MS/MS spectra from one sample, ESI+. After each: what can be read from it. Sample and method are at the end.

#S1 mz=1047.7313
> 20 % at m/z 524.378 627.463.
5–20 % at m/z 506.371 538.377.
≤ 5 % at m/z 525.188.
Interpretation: Best ion formula, uncertain: C52H109N2O14P2+. This scan alone may not settle the call. Much of the strong signal is not assigned to this ion. Observed at 542 s.

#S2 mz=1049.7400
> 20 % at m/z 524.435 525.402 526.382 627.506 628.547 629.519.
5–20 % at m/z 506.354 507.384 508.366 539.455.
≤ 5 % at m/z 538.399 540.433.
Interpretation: Best ion formula, uncertain: C52H109N2O14P2+. The selected precursor is its M+2 isotope peak. Observed at 545 s.

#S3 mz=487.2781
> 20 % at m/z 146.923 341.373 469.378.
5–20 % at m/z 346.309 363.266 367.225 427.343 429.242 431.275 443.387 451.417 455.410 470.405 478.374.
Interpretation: Best ion formula, uncertain: C23H45NaO7P+. This scan alone may not settle the call. Observed at 553 s.

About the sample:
Source: Homo sapiens
Acquired on: LTQ Velos ETD
Sample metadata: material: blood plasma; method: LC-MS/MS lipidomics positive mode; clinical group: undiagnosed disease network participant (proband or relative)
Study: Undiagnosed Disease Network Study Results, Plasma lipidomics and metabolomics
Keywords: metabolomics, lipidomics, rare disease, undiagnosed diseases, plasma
